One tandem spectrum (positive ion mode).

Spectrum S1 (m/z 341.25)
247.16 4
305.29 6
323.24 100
Tentative composition C23H33O2+. The call may need more than this one scan.

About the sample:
MS platform: LTQ-FT
